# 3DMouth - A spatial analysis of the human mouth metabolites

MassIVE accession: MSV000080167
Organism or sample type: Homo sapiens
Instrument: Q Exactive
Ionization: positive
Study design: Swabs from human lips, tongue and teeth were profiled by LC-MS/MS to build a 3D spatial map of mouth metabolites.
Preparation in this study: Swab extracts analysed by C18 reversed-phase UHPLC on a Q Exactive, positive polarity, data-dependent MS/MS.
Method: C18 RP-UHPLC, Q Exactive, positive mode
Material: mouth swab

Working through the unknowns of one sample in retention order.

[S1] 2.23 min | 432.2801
strong (>30%): 89.0602 [C4H9O2+ (piece *CCOCCO)] 133.0859
medium (5-30%): 155.0701 177.1120 [C8H17O4+ (piece *CCOCCOCCOCCO)] 415.2532 [C18H39O10+] 173.0807 [C8H13O4+] 134.0892 87.0445 [C4H7O2+] 90.0635
weak (<5%): 416.2569 111.0443 [C6H7O2+] 217.1067 [C10H17O5+]
Annotation?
[M+NH4]+ of C18H38O10, probably Nonaethylene glycol, OCCOCCOCCOCCOCCOCCOCCOCCOCCO.
Chance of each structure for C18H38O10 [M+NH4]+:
Nonaethylene glycol, OCCOCCOCCOCCOCCOCCOCCOCCOCCO: 0.86
something else: 0.14

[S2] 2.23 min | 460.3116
strong (>30%): 89.0602 [C4H9O2+] 133.0859 415.2531 [C18H39O10+] 177.1120 [C8H17O4+]
medium (5-30%): 460.3107 [C20H46NO10+ (precursor)] 416.2575 87.0445 [C4H7O2+] 134.0894
weak (<5%): 103.0403 327.2070 90.0643
Annotation?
Tentatively PEG-10EO, CCOCCOCCOCCOCCOCCOCCOCCOCCOCCO (C20H42O10, [M+NH4]+).
Chance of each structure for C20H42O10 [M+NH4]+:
PEG-10EO, CCOCCOCCOCCOCCOCCOCCOCCOCCOCCO: 0.55
something else: 0.45

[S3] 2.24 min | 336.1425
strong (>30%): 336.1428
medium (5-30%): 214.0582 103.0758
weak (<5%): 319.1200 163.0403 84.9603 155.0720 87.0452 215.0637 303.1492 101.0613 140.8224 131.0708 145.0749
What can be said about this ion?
Ion formula probably C16H19N5NaO2+. This ion alone may not settle the call.

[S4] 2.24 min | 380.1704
strong (>30%): 380.1706 [C18H23N5NaO3+ (precursor)]
medium (5-30%): 214.0585 [C9H9N3NaO2+]
weak (<5%): 188.0795 [C8H11N3NaO+] 363.1417 189.1024 [C11H13N2O+] 362.1288 86.0974 [C5H12N+] 189.0851 215.0639 103.0767 364.1495 286.1686
Annotation?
Ion formula probably C18H23N5NaO3+. This ion alone may not settle the call.

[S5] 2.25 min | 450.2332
strong (>30%): 155.0701 433.2064 [C20H33O10+]
medium (5-30%): 434.2101 173.0807 [C8H13O4+] 217.1069 [C10H17O5+] 389.1807 [C18H29O9+] 156.0759 111.0457
weak (<5%): 83.0505
Annotation?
[M+NH4]+ of C20H32O10, probably 1,4,7,14,17,20-hexaoxacyclohexacosane-8,13,21,26-tetrone, O=C1CCCCC(=O)OCCOCCOC(=O)CCCCC(=O)OCCOCCO1. Likely class: Carboxylic acids and derivatives.
Chance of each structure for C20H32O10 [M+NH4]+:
1,4,7,14,17,20-hexaoxacyclohexacosane-8,13,21,26-tetrone, O=C1CCCCC(=O)OCCOCCOC(=O)CCCCC(=O)OCCOCCO1: 0.74
something else: 0.26

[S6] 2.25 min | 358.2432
strong (>30%): 103.0757 [C5H11O2+ (piece *CCOCCOC)] 89.0602 [C4H9O2+] 133.0859 147.1014 [C7H15O3+ (piece *CCOCCOCCOC)] 341.2165 [C15H33O8+]
medium (5-30%): 177.1119 [C8H17O4+] 342.2201 104.0790
Which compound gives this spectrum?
[M+NH4]+ of C15H32O8, probably COCCOCCOCCOCCOCCOCCOCCO.
Chance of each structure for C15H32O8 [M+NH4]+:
COCCOCCOCCOCCOCCOCCOCCO: 0.76
something else: 0.24

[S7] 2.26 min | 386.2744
strong (>30%): 103.0757 [C5H11O2+] 89.0602 [C4H9O2+] 133.0859 341.2165 [C15H33O8+] 147.1014 [C7H15O3+] 386.2744 [C17H40NO8+ (precursor)]
medium (5-30%): 177.1120 [C8H17O4+] 342.2207 193.0975 87.0445 [C4H7O2+] 104.0790
weak (<5%): 253.1638 297.1911 [C13H29O7+]
What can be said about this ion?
Ion formula probably C17H40NO8+.

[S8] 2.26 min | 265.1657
strong (>30%): 265.1656 [C13H21N4O2+ (precursor)] 100.0761 [C5H10NO+] 248.1391 [C13H18N3O2+]
medium (5-30%): 75.1004 184.1331 [C10H18NO2+] 103.0758 [C5H11O2+] 102.0553 [C4H8NO2+] 192.0795 249.1422 175.0500 149.0708 [C8H9N2O+] 88.0762 [C4H10NO+]
weak (<5%): 110.0716 [C5H8N3+] 167.0813 [C8H11N2O2+]
What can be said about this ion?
C13H21N4O2+; most likely C13H20N4O2 as [M+H]+. No structure assigned.
